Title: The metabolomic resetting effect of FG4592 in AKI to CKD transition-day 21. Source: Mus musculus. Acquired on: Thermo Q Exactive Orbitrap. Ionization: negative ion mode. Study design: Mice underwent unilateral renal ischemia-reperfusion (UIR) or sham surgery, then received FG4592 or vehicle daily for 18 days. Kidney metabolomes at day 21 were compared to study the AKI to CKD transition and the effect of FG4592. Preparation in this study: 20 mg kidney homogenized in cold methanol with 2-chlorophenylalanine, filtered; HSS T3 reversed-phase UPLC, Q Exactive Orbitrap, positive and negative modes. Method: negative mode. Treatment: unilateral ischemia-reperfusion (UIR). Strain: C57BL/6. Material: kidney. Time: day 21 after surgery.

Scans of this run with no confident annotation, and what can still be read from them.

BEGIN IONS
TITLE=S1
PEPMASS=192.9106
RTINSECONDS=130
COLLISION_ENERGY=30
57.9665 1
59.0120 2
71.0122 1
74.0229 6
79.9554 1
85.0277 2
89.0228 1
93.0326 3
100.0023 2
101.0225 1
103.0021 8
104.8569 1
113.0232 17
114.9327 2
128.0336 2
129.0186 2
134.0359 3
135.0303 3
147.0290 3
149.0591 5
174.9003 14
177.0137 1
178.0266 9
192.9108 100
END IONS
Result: Precursor loses H2O to 174.9003. The spectrum may be mixed.

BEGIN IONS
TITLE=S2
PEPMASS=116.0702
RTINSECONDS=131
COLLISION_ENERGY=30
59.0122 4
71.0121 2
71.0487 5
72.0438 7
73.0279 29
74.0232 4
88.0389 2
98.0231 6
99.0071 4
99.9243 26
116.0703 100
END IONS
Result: [M-H]- of C5H11NO2; a weak lead is VALINE, CC(C)C(N)C(=O)O or something close to it. Likely class: Carboxylic acids and derivatives.
Annotated peaks: 116.0703 C5H10NO2- (precursor); 88.0389 C3H6NO2- (C2H4 lost); 74.0232 C2H4NO2- (C3H6 lost); 73.0279 C3H5O2- (C2H5N lost); 72.0438 C3H6NO- (C2H4O lost); 71.0487 C4H7O- (CH3NO lost); 71.0121 C3H3O2- (C2H7N lost); 59.0122 C2H3O2- (C3H7N lost)
Candidates for C5H11NO2 [M-H]-, with the chance of each: VALINE, CC(C)C(N)C(=O)O 0.26; Norvaline, CCCC(N)C(=O)O 0.03; other 0.71

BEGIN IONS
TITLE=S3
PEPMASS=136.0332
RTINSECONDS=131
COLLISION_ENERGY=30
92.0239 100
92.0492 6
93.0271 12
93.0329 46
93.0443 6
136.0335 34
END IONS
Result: Composition C5H3N4O-; not identified further. Likely class: Imidazopyrimidines. What was isolated is the M+1 isotope of that ion. The spectrum may be mixed.

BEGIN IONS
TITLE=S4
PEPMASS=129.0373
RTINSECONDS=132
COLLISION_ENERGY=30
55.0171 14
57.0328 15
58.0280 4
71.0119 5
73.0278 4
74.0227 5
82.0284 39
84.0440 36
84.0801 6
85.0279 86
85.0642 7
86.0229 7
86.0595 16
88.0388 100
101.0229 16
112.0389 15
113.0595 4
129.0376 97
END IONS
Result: By mass alone: 57.0328 C3H5O-, 55.0171 C3H3O-. The spectrum may be mixed.

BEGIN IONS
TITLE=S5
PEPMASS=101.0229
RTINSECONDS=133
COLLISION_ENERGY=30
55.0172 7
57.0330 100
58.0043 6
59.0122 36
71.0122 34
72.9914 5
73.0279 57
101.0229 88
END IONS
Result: Precursor loses CO to 73.0279, CH2O to 71.0122, C2H2O to 59.0122, CO2 to 57.0330. By mass alone: 73.0279 C3H5O2-, 71.0122 C3H3O2-, 59.0122 C2H3O2-, 57.0330 C3H5O-, 55.0172 C3H3O-.

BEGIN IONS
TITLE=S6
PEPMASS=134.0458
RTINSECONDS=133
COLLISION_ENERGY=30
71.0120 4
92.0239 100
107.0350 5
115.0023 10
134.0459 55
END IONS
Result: Composition C5H4N5-; not identified further. This scan alone may not settle the call.
Annotated peaks: 134.0459 C5H4N5- (precursor); 107.0350 C4H3N4- (HCN lost); 92.0239 C4H2N3- (CH2N2 lost)

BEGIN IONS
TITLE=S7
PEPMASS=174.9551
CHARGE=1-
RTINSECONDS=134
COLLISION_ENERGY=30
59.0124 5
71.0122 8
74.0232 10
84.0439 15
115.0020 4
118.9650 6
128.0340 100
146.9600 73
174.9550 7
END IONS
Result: Composition CH5O6P2-; not identified further. Much of the strong signal is not assigned to this ion.

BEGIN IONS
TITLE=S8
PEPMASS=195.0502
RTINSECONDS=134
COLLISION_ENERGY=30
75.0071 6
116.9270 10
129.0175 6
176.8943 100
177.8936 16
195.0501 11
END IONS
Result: Best ion formula, uncertain: C6H11O7-. The call may need more than this one scan. The spectrum may be mixed.
